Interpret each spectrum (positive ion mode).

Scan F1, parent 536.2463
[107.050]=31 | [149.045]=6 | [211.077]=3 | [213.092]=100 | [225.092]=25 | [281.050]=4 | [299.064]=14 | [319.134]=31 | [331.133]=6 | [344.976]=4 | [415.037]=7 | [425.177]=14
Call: Tentative composition C34H34NO5+. Confidence 0.51. RT = 187 s.
Peak assignments: 107.050 C7H7O+; 149.045 C5H9O5+; 213.092 C14H13O2+; 225.092 C15H13O2+; 319.134 C21H19O3+; 425.177 C28H25O4+

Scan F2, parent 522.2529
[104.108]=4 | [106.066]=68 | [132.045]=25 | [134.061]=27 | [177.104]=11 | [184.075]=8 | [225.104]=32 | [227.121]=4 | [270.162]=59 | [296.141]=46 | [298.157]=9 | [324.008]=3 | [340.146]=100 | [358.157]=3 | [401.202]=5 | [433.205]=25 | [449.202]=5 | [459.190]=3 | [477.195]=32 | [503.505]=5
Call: Tentative composition C31H32N5O3+. Confidence 0.51. RT = 181 s.
Peak assignments: 106.066 C7H8N+; 132.045 C8H6NO+; 134.061 C8H8NO+; 177.104 C10H13N2O+; 225.104 C14H13N2O+; 270.162 C16H20N3O+; 296.141 C17H18N3O2+; 298.157 C17H20N3O2+; 340.146 C22H18N3O+; 401.202 C29H25N2+; 433.205 C28H25N4O+ loss of C3H7NO2; 477.195 C29H25N4O3+ loss of C2H7N

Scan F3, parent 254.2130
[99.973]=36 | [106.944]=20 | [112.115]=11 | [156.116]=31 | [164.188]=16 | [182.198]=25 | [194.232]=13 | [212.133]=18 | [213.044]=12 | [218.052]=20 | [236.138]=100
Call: Tentative composition C15H28NO2+. This scan alone may not settle the call. Much of the strong signal is not assigned to this ion. RT = 190 s

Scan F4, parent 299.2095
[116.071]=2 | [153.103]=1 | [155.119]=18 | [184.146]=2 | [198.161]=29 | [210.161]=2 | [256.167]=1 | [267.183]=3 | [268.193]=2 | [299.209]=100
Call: Ranked ion formulas (unconfirmed): C14H27N4O3+ (score 0.71, explains 89%). The first would be C14H26N4O3 as [M+H]+. If C14H27N4O3+: fragments: 267.183 C13H23N4O2+, 256.167 C12H22N3O3+, 210.161 C11H20N3O+, 198.161 C10H20N3O+, 184.146 C9H18N3O+, 155.119 C8H15N2O+, 153.103 C8H13N2O+, 116.071 C5H10NO2+. RT = 168 s

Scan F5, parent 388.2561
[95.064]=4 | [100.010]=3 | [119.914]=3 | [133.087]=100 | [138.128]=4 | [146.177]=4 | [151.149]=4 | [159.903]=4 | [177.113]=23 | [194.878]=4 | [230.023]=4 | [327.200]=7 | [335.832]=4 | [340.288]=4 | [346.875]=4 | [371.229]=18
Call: Likely Octaethylene glycol, OCCOCCOCCOCCOCCOCCOCCOCCO (C16H34O9, [M+NH4]+). Confidence 0.89. RT = 139 s.
Peak assignments: 133.087 C6H13O3+ (piece *CCOCCOCCO); 177.113 C8H17O4+ (piece *CCOCCOCCOCCO); 371.229 C16H35O9+ loss of NH3
Chance of each structure for C16H34O9 [M+NH4]+: Octaethylene glycol, OCCOCCOCCOCCOCCOCCOCCOCCO (0.89); not listed (0.11)

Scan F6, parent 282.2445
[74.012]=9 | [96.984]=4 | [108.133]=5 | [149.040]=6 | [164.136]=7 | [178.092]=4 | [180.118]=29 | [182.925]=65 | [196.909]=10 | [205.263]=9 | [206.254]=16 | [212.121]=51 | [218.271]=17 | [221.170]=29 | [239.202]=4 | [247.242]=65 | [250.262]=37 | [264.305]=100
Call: The ion is C17H32NO2+. This scan alone may not settle the call. Much of the strong signal is not assigned to this ion. RT = 200 s

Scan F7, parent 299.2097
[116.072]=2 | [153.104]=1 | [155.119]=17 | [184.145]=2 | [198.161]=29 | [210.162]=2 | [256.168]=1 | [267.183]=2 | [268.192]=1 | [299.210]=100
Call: Ranked ion formulas (unconfirmed): C14H27N4O3+ (score 0.70, explains 96%). The first would be C14H26N4O3 as [M+H]+. If C14H27N4O3+: fragments: 267.183 C13H23N4O2+, 256.168 C12H22N3O3+, 210.162 C11H20N3O+, 198.161 C10H20N3O+, 184.145 C9H18N3O+, 155.119 C8H15N2O+, 153.104 C8H13N2O+, 116.072 C5H10NO2+. RT = 157 s

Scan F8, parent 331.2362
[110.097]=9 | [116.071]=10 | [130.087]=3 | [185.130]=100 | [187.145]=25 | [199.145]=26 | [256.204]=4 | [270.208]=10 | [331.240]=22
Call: Fragments with one fitting formula: 116.071 C5H10NO2+, 110.097 C7H12N+. Ranked ion formulas (unconfirmed): C15H31N4O4+ (score 0.22, explains 97%). RT = 158 s

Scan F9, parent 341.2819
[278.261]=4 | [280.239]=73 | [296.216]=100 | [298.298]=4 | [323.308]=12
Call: Tentative composition C19H37N2O3+. This scan alone may not settle the call. Much of the strong signal is not assigned to this ion. RT = 192 s

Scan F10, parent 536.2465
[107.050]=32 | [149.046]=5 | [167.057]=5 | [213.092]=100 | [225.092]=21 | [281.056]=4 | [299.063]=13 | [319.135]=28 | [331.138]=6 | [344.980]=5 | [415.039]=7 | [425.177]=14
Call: Tentative composition C34H34NO5+. Confidence 0.51. RT = 198 s.
Peak assignments: 107.050 C7H7O+; 149.046 C5H9O5+; 213.092 C14H13O2+; 225.092 C15H13O2+; 319.135 C21H19O3+; 425.177 C28H25O4+

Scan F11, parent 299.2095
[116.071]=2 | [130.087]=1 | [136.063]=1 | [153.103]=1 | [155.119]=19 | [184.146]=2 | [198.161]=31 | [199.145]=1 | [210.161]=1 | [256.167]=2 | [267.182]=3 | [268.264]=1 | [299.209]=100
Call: Ranked ion formulas (unconfirmed): C14H27N4O3+ (score 0.71, explains 81%). The first would be C14H26N4O3 as [M+H]+. If C14H27N4O3+: assigned ions: 256.167 C12H22N3O3+, 199.145 C10H19N2O2+, 198.161 C10H20N3O+, 184.146 C9H18N3O+, 155.119 C8H15N2O+, 116.071 C5H10NO2+. RT = 148 s

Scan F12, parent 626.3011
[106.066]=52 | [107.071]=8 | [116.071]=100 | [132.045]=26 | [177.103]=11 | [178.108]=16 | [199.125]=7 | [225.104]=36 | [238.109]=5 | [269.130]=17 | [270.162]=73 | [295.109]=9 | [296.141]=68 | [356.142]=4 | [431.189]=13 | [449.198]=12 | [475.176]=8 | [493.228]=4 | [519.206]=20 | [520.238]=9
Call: Fragments with one fitting formula: 116.071 C5H10NO2+, 106.066 C7H8N+. RT = 176 s

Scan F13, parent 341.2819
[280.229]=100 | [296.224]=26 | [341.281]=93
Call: Tentative composition C19H37N2O3+. Confidence 0.78. RT = 192 s.
Peak assignments: 280.229 C17H30NO2+ loss of C2H7NO; 296.224 C17H30NO3+ loss of C2H7N; 341.281 C19H37N2O3+ precursor

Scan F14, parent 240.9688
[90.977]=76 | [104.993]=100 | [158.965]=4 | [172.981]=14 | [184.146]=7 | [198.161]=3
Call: Probably not a sample metabolite as such: salt cluster ion, C4H5O6Na4+. Confidence 0.97. RT = 163 s

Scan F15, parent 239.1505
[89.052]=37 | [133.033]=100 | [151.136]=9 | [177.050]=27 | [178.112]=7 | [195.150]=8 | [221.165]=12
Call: The ion is C10H23O6+. This scan alone may not settle the call. Much of the strong signal is not assigned to this ion. RT = 150 s

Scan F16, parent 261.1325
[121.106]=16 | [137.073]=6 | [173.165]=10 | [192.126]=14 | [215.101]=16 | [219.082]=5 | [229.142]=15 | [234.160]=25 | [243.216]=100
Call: Tentative composition C10H22NaO6+. This scan alone may not settle the call. Much of the strong signal is not assigned to this ion. RT = 154 s

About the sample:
Organism or sample type: Homo sapiens
Acquired on: LTQ Orbitrap Velos
Treatment: viral protein NSP1 plasmid
Material: cells
Strain: HEK293T
Time: 48 h
Data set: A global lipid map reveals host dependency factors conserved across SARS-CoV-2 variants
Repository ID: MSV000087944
